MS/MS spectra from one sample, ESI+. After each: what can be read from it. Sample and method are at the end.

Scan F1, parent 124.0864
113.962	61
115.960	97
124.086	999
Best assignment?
Ion formula C6H10N3+; adduct and structure open. This scan alone may not settle the call. Eluted at 10.7 min.

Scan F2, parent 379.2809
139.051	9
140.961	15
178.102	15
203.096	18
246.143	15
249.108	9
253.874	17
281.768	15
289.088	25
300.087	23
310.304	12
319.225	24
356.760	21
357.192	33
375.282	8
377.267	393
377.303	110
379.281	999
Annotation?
Tentative composition C21H40NaO4+. Another ion of the same compound would help confirm this. Eluted at 10.7 min.

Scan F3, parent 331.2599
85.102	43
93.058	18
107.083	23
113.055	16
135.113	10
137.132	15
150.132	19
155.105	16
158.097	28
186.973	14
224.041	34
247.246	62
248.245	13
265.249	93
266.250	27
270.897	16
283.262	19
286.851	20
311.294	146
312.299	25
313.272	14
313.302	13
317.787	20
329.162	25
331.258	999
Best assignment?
Tentative composition C20H36NaO2+. Another ion of the same compound would help confirm this. Eluted at 10.7 min.

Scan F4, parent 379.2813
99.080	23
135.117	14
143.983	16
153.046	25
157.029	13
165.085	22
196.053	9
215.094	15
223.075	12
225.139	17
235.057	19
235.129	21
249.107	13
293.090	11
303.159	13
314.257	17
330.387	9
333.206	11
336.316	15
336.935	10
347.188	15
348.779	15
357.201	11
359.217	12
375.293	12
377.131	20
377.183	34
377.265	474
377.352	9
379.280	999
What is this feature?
Tentative composition C21H40NaO4+. Another ion of the same compound would help confirm this. Eluted at 10.7 min.

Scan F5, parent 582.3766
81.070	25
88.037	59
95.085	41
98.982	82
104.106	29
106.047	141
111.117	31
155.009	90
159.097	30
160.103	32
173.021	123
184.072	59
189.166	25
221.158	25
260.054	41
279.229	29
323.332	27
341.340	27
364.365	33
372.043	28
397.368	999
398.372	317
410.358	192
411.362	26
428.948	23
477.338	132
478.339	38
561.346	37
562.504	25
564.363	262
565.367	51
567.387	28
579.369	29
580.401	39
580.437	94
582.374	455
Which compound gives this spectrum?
Main product ions: 564.363 C28H55NO8P+, 410.358 C25H48NO3+, 397.368 C25H49O3+, 184.072 C5H15NO4P+, 173.021 C3H10O6P+, 155.009 C3H8O5P+. A weak lead: LPS 22:0, C28H56NO9P, [M+H]+. Eluted at 10.7 min.

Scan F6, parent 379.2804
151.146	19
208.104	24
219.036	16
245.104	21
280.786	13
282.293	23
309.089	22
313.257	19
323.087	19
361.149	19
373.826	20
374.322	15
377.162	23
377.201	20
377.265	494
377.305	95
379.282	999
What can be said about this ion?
Tentative composition C21H40NaO4+. Another ion of the same compound would help confirm this. Eluted at 10.8 min.

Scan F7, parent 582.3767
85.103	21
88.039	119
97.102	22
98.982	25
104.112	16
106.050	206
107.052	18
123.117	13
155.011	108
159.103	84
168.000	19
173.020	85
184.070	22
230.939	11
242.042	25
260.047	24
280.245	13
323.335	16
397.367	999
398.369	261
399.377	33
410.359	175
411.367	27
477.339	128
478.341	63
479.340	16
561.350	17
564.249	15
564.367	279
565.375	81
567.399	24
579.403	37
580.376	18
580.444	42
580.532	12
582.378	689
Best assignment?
Main product ions: 564.367 C28H55NO8P+, 397.367 C25H49O3+. A weak lead: LPS 22:0, C28H56NO9P, [M+H]+. Eluted at 10.8 min.

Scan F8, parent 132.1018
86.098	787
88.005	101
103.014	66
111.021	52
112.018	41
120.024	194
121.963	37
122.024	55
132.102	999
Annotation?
Tentative composition C6H14NO2+. This scan alone may not settle the call. Eluted at 10.8 min.

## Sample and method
Organism: Mus musculus
MS platform: maXis
Study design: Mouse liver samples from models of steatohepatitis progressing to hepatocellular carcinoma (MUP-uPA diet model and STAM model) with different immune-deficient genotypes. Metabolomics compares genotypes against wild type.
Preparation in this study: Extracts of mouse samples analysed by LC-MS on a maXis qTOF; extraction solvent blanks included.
Model: MUP-uPA
Genotype: wild type
Data set: Steatohepatitis progresses to cancer via immunosuppression of HCC
MassIVE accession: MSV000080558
